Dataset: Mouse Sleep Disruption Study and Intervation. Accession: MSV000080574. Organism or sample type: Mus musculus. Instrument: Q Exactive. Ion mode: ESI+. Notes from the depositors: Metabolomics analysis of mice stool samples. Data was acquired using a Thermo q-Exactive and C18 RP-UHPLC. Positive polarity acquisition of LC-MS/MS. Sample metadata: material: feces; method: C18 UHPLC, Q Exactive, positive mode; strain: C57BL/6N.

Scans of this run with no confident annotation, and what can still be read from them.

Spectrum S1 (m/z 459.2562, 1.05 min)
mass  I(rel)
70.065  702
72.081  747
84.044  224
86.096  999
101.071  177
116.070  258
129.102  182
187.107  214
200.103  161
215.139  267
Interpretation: Likely formula C19H34N6O7 ([M+H]+, ion C19H35N6O7+). A better scan would help confirm this.
Annotated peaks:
  m/z 70.065 C4H8N+
  m/z 72.081 C4H10N+
  m/z 84.044 C4H6NO+
  m/z 86.096 C5H12N+
  m/z 101.071 C4H9N2O+
  m/z 116.070 C5H10NO2+
  m/z 187.107 C8H15N2O3+
  m/z 200.103 C8H14N3O3+
  m/z 215.139 C10H19N2O3+

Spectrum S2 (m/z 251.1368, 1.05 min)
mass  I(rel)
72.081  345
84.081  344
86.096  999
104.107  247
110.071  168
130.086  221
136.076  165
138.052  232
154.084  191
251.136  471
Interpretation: Ion formula probably C11H20N2NaO3+. A better scan would help confirm this.
Annotated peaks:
  m/z 72.081 C4H10N+ (loss of C7H10NNaO3)
  m/z 84.081 C5H10N+ (loss of C6H10NNaO3)
  m/z 86.096 C5H12N+ (loss of C6H8NNaO3)
  m/z 104.107 C5H14NO+ (loss of C6H6NNaO2)
  m/z 130.086 C6H12NO2+ (loss of C5H8NNaO)
  m/z 138.052 C5H9NNaO2+ (loss of C6H11NO)
  m/z 154.084 C6H13NNaO2+ (loss of C5H7NO)
  m/z 251.136 C11H20N2NaO3+ (precursor)

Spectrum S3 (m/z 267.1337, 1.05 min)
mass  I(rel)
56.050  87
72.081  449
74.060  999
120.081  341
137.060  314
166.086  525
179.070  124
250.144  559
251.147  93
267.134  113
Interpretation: [M+H]+ of C13H18N2O4; probably H-Thr-Phe-OH, CC(O)C(N)C(=O)NC(Cc1ccccc1)C(=O)O or a near isomer.
Annotated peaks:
  m/z 56.050 C3H6N+
  m/z 72.081 C4H10N+ (loss of C9H9NO4)
  m/z 74.060 C3H8NO+ (loss of C10H11NO3)
  m/z 137.060 C8H9O2+ (loss of C5H10N2O2)
  m/z 166.086 C9H12NO2+ (loss of C4H7NO2)
  m/z 179.070 C10H11O3+ (loss of C3H8N2O)
  m/z 267.134 C13H19N2O4+ (precursor)
Candidates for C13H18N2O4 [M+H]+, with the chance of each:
  H-Thr-Phe-OH, CC(O)C(N)C(=O)NC(Cc1ccccc1)C(=O)O: 0.82
  not listed: 0.18

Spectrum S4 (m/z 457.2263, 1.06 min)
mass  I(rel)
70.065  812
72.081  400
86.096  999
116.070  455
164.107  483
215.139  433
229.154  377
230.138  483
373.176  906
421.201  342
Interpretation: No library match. No confident formula. By mass alone: 164.107 C10H14NO+, 116.070 C5H10NO2+, 86.096 C5H12N+, 72.081 C4H10N+, 70.065 C4H8N+. Commonly read as 86.096 (leucine or isoleucine immonium), 70.065 (proline immonium), though other structures fit.

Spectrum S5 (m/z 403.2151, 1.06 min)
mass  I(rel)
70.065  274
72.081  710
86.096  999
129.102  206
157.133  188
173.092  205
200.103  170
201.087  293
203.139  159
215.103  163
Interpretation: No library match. No confident formula. By mass alone: 173.092 C7H13N2O3+, 157.133 C8H17N2O+, 86.096 C5H12N+, 72.081 C4H10N+, 70.065 C4H8N+. Commonly read as 86.096 (leucine or isoleucine immonium), 70.065 (proline immonium), though other structures fit.

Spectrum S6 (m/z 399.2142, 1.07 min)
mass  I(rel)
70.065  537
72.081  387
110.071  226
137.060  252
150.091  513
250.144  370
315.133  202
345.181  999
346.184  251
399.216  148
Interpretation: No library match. No confident formula. By mass alone: 150.091 C9H12NO+, 110.071 C5H8N3+, 72.081 C4H10N+, 70.065 C4H8N+. Commonly read as 110.071 (histidine immonium), 70.065 (proline immonium), though other structures fit.

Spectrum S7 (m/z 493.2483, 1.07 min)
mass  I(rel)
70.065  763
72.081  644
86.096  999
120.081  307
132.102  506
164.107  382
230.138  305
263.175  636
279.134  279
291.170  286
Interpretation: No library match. No confident formula. By mass alone: 132.102 C6H14NO2+, 86.096 C5H12N+, 72.081 C4H10N+, 70.065 C4H8N+. Commonly read as 86.096 (leucine or isoleucine immonium), 70.065 (proline immonium), though other structures fit.

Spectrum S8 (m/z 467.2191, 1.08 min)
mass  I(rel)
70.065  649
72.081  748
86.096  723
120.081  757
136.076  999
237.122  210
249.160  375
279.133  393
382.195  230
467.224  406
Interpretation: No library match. No confident formula. By mass alone: 86.096 C5H12N+, 72.081 C4H10N+, 70.065 C4H8N+. Commonly read as 86.096 (leucine or isoleucine immonium), 70.065 (proline immonium), though other structures fit.

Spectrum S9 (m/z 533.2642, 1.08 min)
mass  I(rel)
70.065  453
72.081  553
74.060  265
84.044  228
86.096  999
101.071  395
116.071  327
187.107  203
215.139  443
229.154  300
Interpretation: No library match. Formula candidates: C31H37N2O6+ 0.28. By mass alone: 116.071 C5H10NO2+, 101.071 C4H9N2O+, 86.096 C5H12N+, 84.044 C4H6NO+, 74.060 C3H8NO+, 72.081 C4H10N+, 70.065 C4H8N+. Commonly read as 86.096 (leucine or isoleucine immonium), 84.044 (glutamate or glutamine fragment), 70.065 (proline immonium), though other structures fit.

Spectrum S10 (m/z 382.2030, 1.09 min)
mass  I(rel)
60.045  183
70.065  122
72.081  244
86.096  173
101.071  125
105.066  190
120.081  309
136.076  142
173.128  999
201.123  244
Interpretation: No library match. No confident formula. By mass alone: 173.128 C8H17N2O2+, 105.066 C3H9N2O2+, 101.071 C4H9N2O+, 86.096 C5H12N+, 72.081 C4H10N+, 70.065 C4H8N+, 60.045 C2H6NO+. Commonly read as 86.096 (leucine or isoleucine immonium), though other structures fit.

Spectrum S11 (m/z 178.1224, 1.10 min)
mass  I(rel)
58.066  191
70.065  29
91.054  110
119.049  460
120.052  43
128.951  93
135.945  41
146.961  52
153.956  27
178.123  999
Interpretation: [M]+ of C11H16NO, probably trimethyl(phenacyl)azanium, C[N+](C)(C)CC(=O)c1ccccc1.
Annotated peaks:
  m/z 58.066 C3H8N+ dimethyliminium
  m/z 70.065 C4H8N+ (loss of C7H8O)
  m/z 91.054 C7H7+ (loss of C4H9NO)
  m/z 119.049 C8H7O+ (loss of C3H9N)
  m/z 178.123 C11H16NO+ (precursor)
Candidates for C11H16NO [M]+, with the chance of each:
  trimethyl(phenacyl)azanium, C[N+](C)(C)CC(=O)c1ccccc1: 0.75
  not listed: 0.25

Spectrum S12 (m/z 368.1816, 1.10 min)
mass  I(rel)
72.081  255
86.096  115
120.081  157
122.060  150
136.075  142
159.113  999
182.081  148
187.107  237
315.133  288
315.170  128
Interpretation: [M+H]+ of C17H25N3O6; a weak lead is Ser-Val-Tyr, CC(C)C(NC(=O)C(N)CO)C(=O)NC(Cc1ccc(O)cc1)C(=O)O or something close to it.
Annotated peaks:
  m/z 72.081 C4H10N+
  m/z 86.096 C5H12N+
  m/z 122.060 C7H8NO+
  m/z 159.113 C7H15N2O2+
  m/z 182.081 C9H12NO3+ (loss of C8H14N2O3)
  m/z 187.107 C8H15N2O3+ (loss of C9H11NO3)
  m/z 315.133 C17H19N2O4+ (loss of 2 H2O + NH3)
Candidates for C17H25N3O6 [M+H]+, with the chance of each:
  Ser-Val-Tyr, CC(C)C(NC(=O)C(N)CO)C(=O)NC(Cc1ccc(O)cc1)C(=O)O: 0.28
  Val-Ser-Tyr, CC(C)C(N)C(=O)NC(CO)C(=O)NC(Cc1ccc(O)cc1)C(=O)O: 0.05
  not listed: 0.67

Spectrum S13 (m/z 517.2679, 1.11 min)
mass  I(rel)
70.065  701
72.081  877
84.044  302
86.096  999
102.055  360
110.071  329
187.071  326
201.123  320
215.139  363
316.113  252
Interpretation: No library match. Formula candidates: C31H37N2O5+ 0.29; C23H41N4O7S+ 0.12. By mass alone: 110.071 C5H8N3+, 102.055 C4H8NO2+, 86.096 C5H12N+, 84.044 C4H6NO+, 72.081 C4H10N+, 70.065 C4H8N+. Commonly read as 110.071 (histidine immonium), 86.096 (leucine or isoleucine immonium), 84.044 (glutamate or glutamine fragment), though other structures fit.

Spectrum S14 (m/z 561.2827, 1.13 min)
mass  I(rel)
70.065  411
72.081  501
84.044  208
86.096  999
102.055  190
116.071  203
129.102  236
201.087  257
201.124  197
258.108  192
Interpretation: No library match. No confident formula. By mass alone: 116.071 C5H10NO2+, 102.055 C4H8NO2+, 86.096 C5H12N+, 84.044 C4H6NO+, 72.081 C4H10N+, 70.065 C4H8N+. Commonly read as 86.096 (leucine or isoleucine immonium), 84.044 (glutamate or glutamine fragment), 70.065 (proline immonium), though other structures fit.

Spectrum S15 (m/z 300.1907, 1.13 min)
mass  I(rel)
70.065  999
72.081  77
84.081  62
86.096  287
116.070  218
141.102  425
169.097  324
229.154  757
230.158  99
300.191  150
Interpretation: [M+H]+ of C14H25N3O4; a weak lead is Ala-Pro-Ile, CCC(C)C(NC(=O)C1CCCN1C(=O)C(C)N)C(=O)O or something close to it. Likely class: Carboxylic acids and derivatives.
Annotated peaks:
  m/z 70.065 C4H8N+
  m/z 72.081 C4H10N+
  m/z 84.081 C5H10N+
  m/z 86.096 C5H12N+
  m/z 116.070 C5H10NO2+ (loss of C9H16N2O2)
  m/z 141.102 C7H13N2O+ (loss of C7H13NO3)
  m/z 169.097 C8H13N2O2+ (loss of C6H13NO2)
  m/z 229.154 C11H21N2O3+ (loss of C3H5NO)
  m/z 300.191 C14H26N3O4+ (precursor)
Candidates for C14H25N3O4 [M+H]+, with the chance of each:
  Ala-Pro-Ile, CCC(C)C(NC(=O)C1CCCN1C(=O)C(C)N)C(=O)O: 0.11
  Ala-Pro-Leu, CC(C)CC(NC(=O)C1CCCN1C(=O)C(C)N)C(=O)O: 0.05
  not listed: 0.84

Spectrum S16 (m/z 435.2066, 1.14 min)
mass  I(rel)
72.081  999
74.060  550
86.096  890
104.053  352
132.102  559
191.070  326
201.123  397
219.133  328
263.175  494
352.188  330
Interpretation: Likely formula C17H30N4O9 ([M+H]+, ion C17H31N4O9+). A better scan would help confirm this.
Annotated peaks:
  m/z 72.081 C4H10N+
  m/z 74.060 C3H8NO+
  m/z 86.096 C5H12N+
  m/z 132.102 C6H14NO2+
  m/z 191.070 C11H11O3+
  m/z 201.123 C9H17N2O3+
  m/z 219.133 C9H19N2O4+
  m/z 263.175 C15H23N2O2+ (loss of C2H8N2O7)

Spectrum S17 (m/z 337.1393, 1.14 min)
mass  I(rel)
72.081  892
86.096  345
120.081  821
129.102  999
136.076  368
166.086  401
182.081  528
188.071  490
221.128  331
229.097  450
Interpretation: Likely formula C16H20N2O6 ([M+H]+, ion C16H21N2O6+). A better scan would help confirm this.
Annotated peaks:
  m/z 72.081 C4H10N+
  m/z 86.096 C5H12N+
  m/z 166.086 C9H12NO2+ (loss of C7H9NO4)
  m/z 182.081 C9H12NO3+ (loss of C7H9NO3)
  m/z 188.071 C11H10NO2+ (loss of C5H11NO4)
  m/z 221.128 C12H17N2O2+ (loss of C4H4O4)
  m/z 229.097 C13H13N2O2+ (loss of C3H8O4)

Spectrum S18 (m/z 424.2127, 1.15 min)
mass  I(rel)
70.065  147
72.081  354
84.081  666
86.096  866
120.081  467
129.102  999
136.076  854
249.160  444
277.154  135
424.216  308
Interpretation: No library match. Formula candidates: C17H34N3O7S+ 0.16. By mass alone: 86.096 C5H12N+, 84.081 C5H10N+, 72.081 C4H10N+, 70.065 C4H8N+. Commonly read as 86.096 (leucine or isoleucine immonium), 84.081 (lysine or pipecolate immonium), though other structures fit.

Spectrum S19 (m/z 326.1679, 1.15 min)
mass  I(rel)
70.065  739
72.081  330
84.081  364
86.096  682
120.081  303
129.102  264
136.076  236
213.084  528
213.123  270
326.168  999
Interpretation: Likely formula C13H25N3O5 ([M+Na]+, ion C13H25N3NaO5+).
Annotated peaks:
  m/z 70.065 C4H8N+
  m/z 72.081 C4H10N+
  m/z 84.081 C5H10N+
  m/z 86.096 C5H12N+
  m/z 213.084 C7H14N2NaO4+ (loss of C6H11NO)
  m/z 213.123 C10H17N2O3+ (loss of C3H8NNaO2)
  m/z 326.168 C13H25N3NaO5+ (precursor)

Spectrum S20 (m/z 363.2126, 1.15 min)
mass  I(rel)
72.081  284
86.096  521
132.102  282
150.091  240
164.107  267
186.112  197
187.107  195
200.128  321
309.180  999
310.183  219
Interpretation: Likely formula C16H30N2O7 ([M+H]+, ion C16H31N2O7+).
Annotated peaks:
  m/z 72.081 C4H10N+
  m/z 86.096 C5H12N+
  m/z 132.102 C6H14NO2+
  m/z 150.091 C9H12NO+
  m/z 164.107 C10H14NO+ (loss of C6H17NO6)
  m/z 186.112 C9H16NO3+ (loss of C7H15NO4)
  m/z 187.107 C8H15N2O3+ (loss of C8H16O4)
  m/z 200.128 C10H18NO3+ (loss of C6H13NO4)
  m/z 309.180 C16H25N2O4+ (loss of 3 H2O)

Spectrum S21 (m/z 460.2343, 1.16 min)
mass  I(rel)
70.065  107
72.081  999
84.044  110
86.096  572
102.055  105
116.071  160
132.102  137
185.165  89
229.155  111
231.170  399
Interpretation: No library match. No confident formula. By mass alone: 132.102 C6H14NO2+, 116.071 C5H10NO2+, 102.055 C4H8NO2+, 86.096 C5H12N+, 84.044 C4H6NO+, 72.081 C4H10N+, 70.065 C4H8N+. Commonly read as 86.096 (leucine or isoleucine immonium), though other structures fit.

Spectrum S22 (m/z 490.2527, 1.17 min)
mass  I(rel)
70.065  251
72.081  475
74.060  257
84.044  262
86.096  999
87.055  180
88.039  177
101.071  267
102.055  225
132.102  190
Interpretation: Ion formula probably C20H36N5O9+. A better scan would help confirm this.
Annotated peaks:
  m/z 70.065 C4H8N+
  m/z 72.081 C4H10N+
  m/z 74.060 C3H8NO+
  m/z 84.044 C4H6NO+
  m/z 86.096 C5H12N+
  m/z 87.055 C3H7N2O+
  m/z 88.039 C3H6NO2+
  m/z 101.071 C4H9N2O+
  m/z 102.055 C4H8NO2+
  m/z 132.102 C6H14NO2+

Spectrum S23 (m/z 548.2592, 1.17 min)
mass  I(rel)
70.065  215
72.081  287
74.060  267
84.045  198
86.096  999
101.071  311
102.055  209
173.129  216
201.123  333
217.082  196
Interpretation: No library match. Formula candidates: C27H38N3O9+ 0.09. By mass alone: 102.055 C4H8NO2+, 101.071 C4H9N2O+, 86.096 C5H12N+, 84.045 C4H6NO+, 74.060 C3H8NO+, 72.081 C4H10N+, 70.065 C4H8N+. Commonly read as 86.096 (leucine or isoleucine immonium), 84.045 (glutamate or glutamine fragment), 70.065 (proline immonium), though other structures fit.

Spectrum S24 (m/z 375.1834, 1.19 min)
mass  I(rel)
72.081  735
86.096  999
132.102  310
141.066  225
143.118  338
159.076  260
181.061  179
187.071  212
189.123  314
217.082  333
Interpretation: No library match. No confident formula. By mass alone: 159.076 C6H11N2O3+, 143.118 C7H15N2O+, 141.066 C6H9N2O2+, 132.102 C6H14NO2+, 86.096 C5H12N+, 72.081 C4H10N+. Commonly read as 86.096 (leucine or isoleucine immonium), though other structures fit.

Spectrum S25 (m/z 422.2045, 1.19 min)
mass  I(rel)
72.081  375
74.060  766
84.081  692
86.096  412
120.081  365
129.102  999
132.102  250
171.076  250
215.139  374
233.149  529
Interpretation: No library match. No confident formula. By mass alone: 171.076 C7H11N2O3+, 132.102 C6H14NO2+, 86.096 C5H12N+, 84.081 C5H10N+, 74.060 C3H8NO+, 72.081 C4H10N+. Commonly read as 86.096 (leucine or isoleucine immonium), 84.081 (lysine or pipecolate immonium), though other structures fit.

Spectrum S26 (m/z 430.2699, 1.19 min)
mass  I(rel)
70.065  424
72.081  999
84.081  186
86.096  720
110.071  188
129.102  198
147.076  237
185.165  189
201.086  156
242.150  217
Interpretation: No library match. Formula candidates: C24H36N3O4+ 0.38. By mass alone: 147.076 C5H11N2O3+, 110.071 C5H8N3+, 86.096 C5H12N+, 84.081 C5H10N+, 72.081 C4H10N+, 70.065 C4H8N+. Commonly read as 110.071 (histidine immonium), 86.096 (leucine or isoleucine immonium), 84.081 (lysine or pipecolate immonium), though other structures fit.

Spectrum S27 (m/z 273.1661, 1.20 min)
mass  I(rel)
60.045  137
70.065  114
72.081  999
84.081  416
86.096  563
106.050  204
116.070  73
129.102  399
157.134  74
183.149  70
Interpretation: Likely inorganic or metal-containing ion. A better scan would help confirm this.

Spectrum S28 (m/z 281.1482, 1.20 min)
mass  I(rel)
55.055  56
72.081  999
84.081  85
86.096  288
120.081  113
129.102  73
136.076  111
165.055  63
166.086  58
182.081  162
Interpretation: [M+H]+ of C14H20N2O4; probably Val-Tyr, CC(C)C(N)C(=O)NC(Cc1ccc(O)cc1)C(=O)O or a near isomer.
Annotated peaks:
  m/z 55.055 C4H7+
  m/z 72.081 C4H10N+
  m/z 84.081 C5H10N+ (loss of C9H11NO4)
  m/z 86.096 C5H12N+ (loss of C9H9NO4)
  m/z 165.055 C9H9O3+ (loss of C5H12N2O)
  m/z 166.086 C9H12NO2+ (loss of C5H9NO2)
  m/z 182.081 C9H12NO3+ (loss of C5H9NO)
Candidates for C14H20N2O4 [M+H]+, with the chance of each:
  Val-Tyr, CC(C)C(N)C(=O)NC(Cc1ccc(O)cc1)C(=O)O: 0.44
  not listed: 0.56

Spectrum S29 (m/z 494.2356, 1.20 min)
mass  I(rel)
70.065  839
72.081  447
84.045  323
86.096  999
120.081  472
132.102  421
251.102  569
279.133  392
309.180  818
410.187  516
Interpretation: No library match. No confident formula. By mass alone: 132.102 C6H14NO2+, 86.096 C5H12N+, 84.045 C4H6NO+, 72.081 C4H10N+, 70.065 C4H8N+. Commonly read as 86.096 (leucine or isoleucine immonium), 84.045 (glutamate or glutamine fragment), 70.065 (proline immonium), though other structures fit.

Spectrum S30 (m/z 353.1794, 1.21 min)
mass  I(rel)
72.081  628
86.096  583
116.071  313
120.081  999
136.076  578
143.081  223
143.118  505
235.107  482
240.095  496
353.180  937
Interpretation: Likely formula C14H26N4O5 ([M+Na]+, ion C14H26N4NaO5+). This ion alone may not settle the call.
Annotated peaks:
  m/z 72.081 C4H10N+
  m/z 86.096 C5H12N+
  m/z 116.071 C5H10NO2+
  m/z 143.081 C6H11N2O2+
  m/z 143.118 C7H15N2O+
  m/z 235.107 C12H15N2O3+ (loss of C2H11N2NaO2)
  m/z 240.095 C8H15N3NaO4+ (loss of C6H11NO)
  m/z 353.180 C14H26N4NaO5+ (precursor)

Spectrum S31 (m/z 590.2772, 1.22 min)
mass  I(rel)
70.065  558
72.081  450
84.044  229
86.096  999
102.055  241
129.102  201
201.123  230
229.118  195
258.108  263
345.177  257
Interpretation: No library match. No confident formula. By mass alone: 102.055 C4H8NO2+, 86.096 C5H12N+, 84.044 C4H6NO+, 72.081 C4H10N+, 70.065 C4H8N+. Commonly read as 86.096 (leucine or isoleucine immonium), 84.044 (glutamate or glutamine fragment), 70.065 (proline immonium), though other structures fit.

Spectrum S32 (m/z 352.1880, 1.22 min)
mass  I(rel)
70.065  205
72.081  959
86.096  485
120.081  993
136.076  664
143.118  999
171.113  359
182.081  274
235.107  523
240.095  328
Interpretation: Likely formula C17H25N3O5 ([M+H]+, ion C17H26N3O5+). A better scan would help confirm this.
Annotated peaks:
  m/z 70.065 C4H8N+
  m/z 72.081 C4H10N+
  m/z 86.096 C5H12N+
  m/z 143.118 C7H15N2O+
  m/z 171.113 C8H15N2O2+ (loss of C9H11NO3)
  m/z 182.081 C9H12NO3+ (loss of C8H14N2O2)
  m/z 235.107 C12H15N2O3+ (loss of C5H11NO2)

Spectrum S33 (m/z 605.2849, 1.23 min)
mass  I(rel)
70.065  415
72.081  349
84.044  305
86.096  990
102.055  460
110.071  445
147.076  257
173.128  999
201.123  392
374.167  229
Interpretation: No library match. Formula candidates: C34H41N2O8+ 0.08. By mass alone: 173.128 C8H17N2O2+, 147.076 C5H11N2O3+, 110.071 C5H8N3+, 102.055 C4H8NO2+, 86.096 C5H12N+, 84.044 C4H6NO+, 72.081 C4H10N+, 70.065 C4H8N+. Commonly read as 110.071 (histidine immonium), 86.096 (leucine or isoleucine immonium), 84.044 (glutamate or glutamine fragment), though other structures fit.

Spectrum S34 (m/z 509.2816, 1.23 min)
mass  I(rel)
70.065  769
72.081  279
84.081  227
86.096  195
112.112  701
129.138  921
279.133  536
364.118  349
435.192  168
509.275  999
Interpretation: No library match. No confident formula. By mass alone: 129.138 C7H17N2+, 112.112 C7H14N+, 86.096 C5H12N+, 84.081 C5H10N+, 72.081 C4H10N+, 70.065 C4H8N+. Commonly read as 86.096 (leucine or isoleucine immonium), 84.081 (lysine or pipecolate immonium), 70.065 (proline immonium), though other structures fit.
